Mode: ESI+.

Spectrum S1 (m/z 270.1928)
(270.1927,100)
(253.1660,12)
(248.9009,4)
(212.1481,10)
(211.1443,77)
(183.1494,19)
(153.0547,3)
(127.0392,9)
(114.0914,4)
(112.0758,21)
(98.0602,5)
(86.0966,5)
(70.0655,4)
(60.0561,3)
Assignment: Tentatively cyclo(L-Leu-Arg), CC(C)CC1NC(=O)C(CCCNC(=N)N)NC1=O or a related isomer (C12H23N5O2, [M+H]+). Estimated probability 0.50. RT = 0.7 min.
Annotated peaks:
- 270.1927: C12H24N5O2+ precursor
- 253.1660: C12H21N4O2+ (loss of NH3)
- 211.1443: C11H19N2O2+ (loss of CH5N3)
- 183.1494: C10H19N2O+ (loss of C2H5N3O)
- 114.0914: C6H12NO+
- 112.0758: C6H10NO+
- 98.0602: C5H8NO+
- 86.0966: C5H12N+
- 70.0655: C4H8N+
Candidates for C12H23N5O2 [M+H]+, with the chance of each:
- cyclo(L-Leu-Arg), CC(C)CC1NC(=O)C(CCCNC(=N)N)NC1=O: 36%
- CCC(C)C1NC(=O)C(CCCNC(=N)N)NC1=O (in silico): 8%
- none of these: 56%

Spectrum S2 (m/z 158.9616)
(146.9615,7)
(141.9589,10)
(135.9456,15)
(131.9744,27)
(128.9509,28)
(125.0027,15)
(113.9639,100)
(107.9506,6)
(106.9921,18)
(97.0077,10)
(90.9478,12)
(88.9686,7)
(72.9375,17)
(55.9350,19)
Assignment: Reads as inorganic or metal-containing ion. Estimated probability 0.80. RT = 0.7 min

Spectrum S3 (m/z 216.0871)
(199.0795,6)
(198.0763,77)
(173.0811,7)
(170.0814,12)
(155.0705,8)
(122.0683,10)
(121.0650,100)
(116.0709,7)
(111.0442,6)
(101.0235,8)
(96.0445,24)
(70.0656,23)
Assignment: Likely Succinyl-L-proline, O=C(O)CCC(=O)N1CCCC1C(=O)O (C9H13NO5, [M+H]+). Estimated probability 0.86. RT = 0.8 min.
Annotated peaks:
- 198.0763: C9H12NO4+ (loss of H2O)
- 173.0811: C8H13O4+ (loss of HNCO)
- 170.0814: C8H12NO3+ (loss of CH2O2)
- 155.0705: C8H11O3+ (loss of CH3NO2)
- 121.0650: C8H9O+ (loss of CH5NO4)
- 116.0709: C5H10NO2+
- 111.0442: C6H7O2+
- 101.0235: C4H5O3+
- 96.0445: C5H6NO+
- 70.0656: C4H8N+ pyrrolinium (proline/pyrrolidine immonium)
Candidates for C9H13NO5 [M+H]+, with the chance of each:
- Succinyl-L-proline, O=C(O)CCC(=O)N1CCCC1C(=O)O: 86%
- none of these: 14%

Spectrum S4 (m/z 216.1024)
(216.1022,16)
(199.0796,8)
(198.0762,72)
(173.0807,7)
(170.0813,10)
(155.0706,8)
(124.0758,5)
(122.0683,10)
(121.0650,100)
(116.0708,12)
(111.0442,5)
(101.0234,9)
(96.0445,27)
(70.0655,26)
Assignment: Likely formula C13H13NO2 ([M+H]+, ion C13H14NO2+). Estimated probability 0.75. RT = 0.8 min.
Annotated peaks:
- 216.1022: C13H14NO2+ precursor
- 124.0758: C7H10NO+ (loss of C6H4O)
- 121.0650: C8H9O+ (loss of C5H5NO)
- 116.0708: C5H10NO2+
- 111.0442: C6H7O2+
- 96.0445: C5H6NO+
- 70.0655: C4H8N+
Candidates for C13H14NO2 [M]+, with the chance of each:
- Oc1ccc(CC[n+]2cccc(O)c2)cc1 (in silico): 19%
- none of these: 81%

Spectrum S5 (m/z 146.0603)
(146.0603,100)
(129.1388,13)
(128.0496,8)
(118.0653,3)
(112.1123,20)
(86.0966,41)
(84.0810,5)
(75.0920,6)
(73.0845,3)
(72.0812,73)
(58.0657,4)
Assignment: Best ion formula, uncertain: C9H8NO+. Much of the strong signal is not assigned to this ion. RT = 0.8 min

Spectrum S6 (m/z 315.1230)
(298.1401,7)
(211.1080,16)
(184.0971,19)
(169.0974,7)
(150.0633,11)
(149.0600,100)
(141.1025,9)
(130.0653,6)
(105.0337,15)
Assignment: Tentatively Diethylene glycol dibenzoate, O=C(OCCOCCOC(=O)c1ccccc1)c1ccccc1 (C18H18O5, [M+H]+). A better scan would help confirm this. Estimated probability 0.56. RT = 0.8 min.
Annotated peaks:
- 149.0600: C9H9O2+
- 105.0337: C7H5O+
Candidates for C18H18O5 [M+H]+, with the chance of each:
- Diethylene glycol dibenzoate, O=C(OCCOCCOC(=O)c1ccccc1)c1ccccc1: 56%
- none of these: 44%

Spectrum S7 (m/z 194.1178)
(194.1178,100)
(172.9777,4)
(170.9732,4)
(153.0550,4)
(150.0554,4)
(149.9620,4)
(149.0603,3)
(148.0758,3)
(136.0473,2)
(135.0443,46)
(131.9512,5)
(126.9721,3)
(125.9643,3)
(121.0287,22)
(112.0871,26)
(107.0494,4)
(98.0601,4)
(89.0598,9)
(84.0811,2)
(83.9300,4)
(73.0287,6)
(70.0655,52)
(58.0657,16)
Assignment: Likely formula C11H15NO2 ([M+H]+, ion C11H16NO2+). Estimated probability 0.85. RT = 0.8 min.
Annotated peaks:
- 194.1178: C11H16NO2+ precursor
- 150.0554: C8H8NO2+ (loss of C3H8)
- 149.0603: C9H9O2+ (loss of C2H7N)
- 148.0758: C9H10NO+ (loss of C2H6O)
- 135.0443: C8H7O2+ (loss of C3H9N)
- 121.0287: C7H5O2+ (loss of C4H11N)
- 107.0494: C7H7O+ (loss of C4H9NO)
- 98.0601: C5H8NO+ (loss of C6H8O)
- 84.0811: C5H10N+
- 73.0287: C3H5O2+
- 70.0655: C4H8N+
- 58.0657: C3H8N+

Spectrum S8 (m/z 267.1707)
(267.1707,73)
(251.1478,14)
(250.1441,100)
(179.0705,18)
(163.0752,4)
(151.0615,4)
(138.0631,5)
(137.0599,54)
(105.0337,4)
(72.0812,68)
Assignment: Likely COc1cc(CCC(=O)NCCCCN)ccc1O (C14H22N2O3, [M+H]+). Likely class: Phenols. Estimated probability 0.76. RT = 0.9 min.
Annotated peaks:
- 267.1707: C14H23N2O3+ precursor
- 250.1441: C14H20NO3+ (loss of NH3)
- 179.0705: C10H11O3+ (loss of C4H12N2)
- 163.0752: C10H11O2+
- 137.0599: C8H9O2+
- 105.0337: C7H5O+
- 72.0812: C4H10N+
Candidates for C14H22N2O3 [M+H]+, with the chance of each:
- COc1cc(CCC(=O)NCCCCN)ccc1O: 76%
- none of these: 24%

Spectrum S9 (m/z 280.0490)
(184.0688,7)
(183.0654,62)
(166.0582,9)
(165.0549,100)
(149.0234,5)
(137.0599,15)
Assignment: Best ion formula, uncertain: C9H14NO7S+. Much of the strong signal is not assigned to this ion. RT = 0.9 min

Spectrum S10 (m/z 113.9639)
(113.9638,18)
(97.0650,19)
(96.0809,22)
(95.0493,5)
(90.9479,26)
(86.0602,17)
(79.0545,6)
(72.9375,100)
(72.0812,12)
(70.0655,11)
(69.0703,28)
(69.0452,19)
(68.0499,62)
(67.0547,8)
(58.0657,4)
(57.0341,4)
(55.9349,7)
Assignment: Likely iron adduct ion: FeC2H4NO+. Estimated probability 0.97. RT = 0.9 min

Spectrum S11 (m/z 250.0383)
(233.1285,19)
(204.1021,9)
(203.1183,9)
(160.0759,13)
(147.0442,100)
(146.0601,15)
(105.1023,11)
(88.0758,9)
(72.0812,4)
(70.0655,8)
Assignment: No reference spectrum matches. No formula scored well. By mass alone: 88.0758 C4H10NO+, 70.0655 C4H8N+. RT = 0.9 min

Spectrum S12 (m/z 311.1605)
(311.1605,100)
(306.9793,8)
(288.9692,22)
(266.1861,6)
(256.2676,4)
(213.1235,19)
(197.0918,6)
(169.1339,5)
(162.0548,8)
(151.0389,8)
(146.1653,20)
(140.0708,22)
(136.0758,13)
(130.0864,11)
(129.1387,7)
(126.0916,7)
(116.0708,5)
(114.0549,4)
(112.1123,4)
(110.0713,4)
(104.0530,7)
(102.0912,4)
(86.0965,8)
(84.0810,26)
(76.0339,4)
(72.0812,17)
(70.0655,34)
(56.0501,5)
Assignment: Best ion formula, uncertain: C15H23N2O5+. Estimated probability 0.76. RT = 0.9 min.
Annotated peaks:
- 311.1605: C15H23N2O5+ precursor
- 213.1235: C10H17N2O3+ (loss of C5H6O2)
- 197.0918: C9H13N2O3+
- 169.1339: C9H17N2O+
- 162.0548: C9H8NO2+
- 151.0389: C8H7O3+
- 140.0708: C7H10NO2+
- 136.0758: C8H10NO+
- 130.0864: C6H12NO2+
- 129.1387: C7H17N2+
- 126.0916: C7H12NO+
- 116.0708: C5H10NO2+
- 114.0549: C5H8NO2+
- 112.1123: C7H14N+
- 102.0912: C5H12NO+
- 86.0965: C5H12N+
- 84.0810: C5H10N+
- 72.0812: C4H10N+
- 70.0655: C4H8N+
- 56.0501: C3H6N+

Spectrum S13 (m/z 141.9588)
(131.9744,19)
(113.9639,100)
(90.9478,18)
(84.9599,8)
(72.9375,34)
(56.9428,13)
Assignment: Reads as inorganic or metal-containing ion. Estimated probability 0.80. RT = 1.0 min

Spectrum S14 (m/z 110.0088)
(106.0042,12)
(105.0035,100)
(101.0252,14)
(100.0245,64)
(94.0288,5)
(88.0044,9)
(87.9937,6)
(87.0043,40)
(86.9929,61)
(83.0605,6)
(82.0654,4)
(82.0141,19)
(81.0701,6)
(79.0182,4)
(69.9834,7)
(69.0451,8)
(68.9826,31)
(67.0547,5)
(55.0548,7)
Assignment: Likely magnesium adduct ion: MgC3H4NO2+. Estimated probability 0.96. RT = 1.0 min

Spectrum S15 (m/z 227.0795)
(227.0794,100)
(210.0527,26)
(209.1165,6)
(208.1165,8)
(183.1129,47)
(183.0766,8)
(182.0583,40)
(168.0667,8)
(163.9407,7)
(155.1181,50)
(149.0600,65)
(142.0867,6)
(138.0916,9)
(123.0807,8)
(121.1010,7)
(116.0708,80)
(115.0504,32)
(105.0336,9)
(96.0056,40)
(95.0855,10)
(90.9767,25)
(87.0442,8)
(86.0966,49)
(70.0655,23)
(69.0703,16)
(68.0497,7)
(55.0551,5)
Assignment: Tentatively Tryptophan, NC(Cc1c[nH]c2ccccc12)C(=O)O (C11H12N2O2, [M+Na]+). A better scan would help confirm this. Estimated probability 0.67. RT = 1.0 min.
Annotated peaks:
- 227.0794: C11H12N2NaO2+ precursor
- 210.0527: C11H9NNaO2+ (loss of NH3)
- 182.0583: C10H9NNaO+ (loss of CH3NO)
- 149.0600: C9H9O2+ (loss of C2H3N2Na)
- 123.0807: C8H11O+
- 116.0708: C5H10NO2+
- 115.0504: C4H7N2O2+
- 105.0336: C7H5O+
- 96.0056: C2H3NNaO2+
- 95.0855: C7H11+
- 87.0442: C4H7O2+
- 70.0655: C4H8N+
- 69.0703: C5H9+
- 68.0497: C4H6N+
- 55.0551: C4H7+
Candidates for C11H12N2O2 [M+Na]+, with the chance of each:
- Tryptophan, NC(Cc1c[nH]c2ccccc12)C(=O)O: 67%
- Isotryptophan, NC(Cc1cc2ccccc2[nH]1)C(=O)O: 3%
- none of these: 30%

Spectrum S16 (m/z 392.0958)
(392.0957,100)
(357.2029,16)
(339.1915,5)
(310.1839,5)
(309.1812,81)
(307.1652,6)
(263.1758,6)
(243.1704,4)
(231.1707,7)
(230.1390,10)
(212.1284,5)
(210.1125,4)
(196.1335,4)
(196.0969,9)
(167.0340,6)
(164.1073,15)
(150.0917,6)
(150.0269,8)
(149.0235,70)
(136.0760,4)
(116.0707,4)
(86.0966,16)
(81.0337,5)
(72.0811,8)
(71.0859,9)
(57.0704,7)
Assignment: Likely formula C16H19NO9 ([M+Na]+, ion C16H19NNaO9+). Another ion of the same compound would help confirm this. Estimated probability 0.89. RT = 1.0 min.
Annotated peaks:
- 392.0957: C16H19NNaO9+ precursor
- 210.1125: C11H16NO3+
- 196.0969: C10H14NO3+
- 167.0340: C8H7O4+
- 164.1073: C10H14NO+
- 150.0917: C9H12NO+
- 149.0235: C8H5O3+
- 136.0760: C8H10NO+
- 116.0707: C5H10NO2+
- 86.0966: C5H12N+
- 81.0337: C5H5O+
- 72.0811: C4H10N+
- 71.0859: C5H11+
- 57.0704: C4H9+

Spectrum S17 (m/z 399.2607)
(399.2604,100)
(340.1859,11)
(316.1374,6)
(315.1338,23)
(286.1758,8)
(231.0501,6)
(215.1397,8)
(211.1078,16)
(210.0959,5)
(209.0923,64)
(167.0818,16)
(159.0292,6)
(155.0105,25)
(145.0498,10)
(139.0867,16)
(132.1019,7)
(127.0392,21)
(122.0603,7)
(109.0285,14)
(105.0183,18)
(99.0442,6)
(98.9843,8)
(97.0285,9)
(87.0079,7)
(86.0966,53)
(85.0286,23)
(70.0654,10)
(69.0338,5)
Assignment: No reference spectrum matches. No formula scored well. By mass alone: 167.0818 C8H11N2O2+, 159.0292 C6H7O5+, 145.0498 C6H9O4+, 139.0867 C7H11N2O+, 132.1019 C6H14NO2+, 127.0392 C6H7O3+, 122.0603 C7H8NO+, 109.0285 C6H5O2+, 105.0183 C3H5O4+, 99.0442 C5H7O2+, 97.0285 C5H5O2+, 87.0079 C3H3O3+, 86.0966 C5H12N+, 85.0286 C4H5O2+, 70.0654 C4H8N+, 69.0338 C4H5O+. Possible markers: 86.0966 (leucine or isoleucine immonium), 70.0654 (proline immonium). RT = 1.0 min

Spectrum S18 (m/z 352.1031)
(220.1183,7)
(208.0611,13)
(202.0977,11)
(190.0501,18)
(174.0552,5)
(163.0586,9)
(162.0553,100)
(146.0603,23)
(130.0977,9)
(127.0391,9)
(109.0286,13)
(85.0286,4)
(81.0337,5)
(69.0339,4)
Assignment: Best ion formula, uncertain: C16H18NO8+. Estimated probability 0.51. RT = 1.1 min.
Annotated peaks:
- 208.0611: C10H10NO4+
- 190.0501: C10H8NO3+
- 174.0552: C10H8NO2+
- 162.0553: C9H8NO2+
- 146.0603: C9H8NO+
- 127.0391: C6H7O3+
- 109.0286: C6H5O2+
- 85.0286: C4H5O2+
- 81.0337: C5H5O+
- 69.0339: C4H5O+

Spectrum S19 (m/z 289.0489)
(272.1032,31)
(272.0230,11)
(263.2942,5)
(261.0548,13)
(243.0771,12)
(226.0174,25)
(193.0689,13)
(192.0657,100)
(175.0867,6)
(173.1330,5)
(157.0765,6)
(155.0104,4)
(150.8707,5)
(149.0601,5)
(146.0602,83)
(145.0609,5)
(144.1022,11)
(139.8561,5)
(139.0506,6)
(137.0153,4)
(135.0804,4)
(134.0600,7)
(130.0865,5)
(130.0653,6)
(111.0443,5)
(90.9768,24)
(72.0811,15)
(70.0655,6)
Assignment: Tentatively O=C(O)Cc1c[nH]c2ccc(OS(=O)(=O)O)cc12 (C10H9NO6S, [M+NH4]+). Estimated probability 0.59. RT = 1.1 min.
Annotated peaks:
- 272.0230: C10H10NO6S+ (loss of NH3)
- 261.0548: C9H13N2O5S+ (loss of CO)
- 226.0174: C9H8NO4S+ (loss of CH5NO2)
- 192.0657: C10H10NO3+ (loss of H3NO3S)
- 157.0765: C10H9N2+
- 149.0601: C9H9O2+
- 146.0602: C9H8NO+
- 145.0609: C5H9N2O3+
- 139.0506: C6H7N2O2+
- 135.0804: C9H11O+
- 134.0600: C8H8NO+
- 130.0653: C9H8N+
- 111.0443: C6H7O2+
- 72.0811: C4H10N+
- 70.0655: C4H8N+
Candidates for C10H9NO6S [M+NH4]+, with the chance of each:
- O=C(O)Cc1c[nH]c2ccc(OS(=O)(=O)O)cc12: 59%
- none of these: 41%

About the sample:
Source: Mus musculus
Acquired on: Q Exactive
Material: feces
Method: C18 positive mode DDA Q Exactive
Study: Maternal Infant Mouse Antibiotics
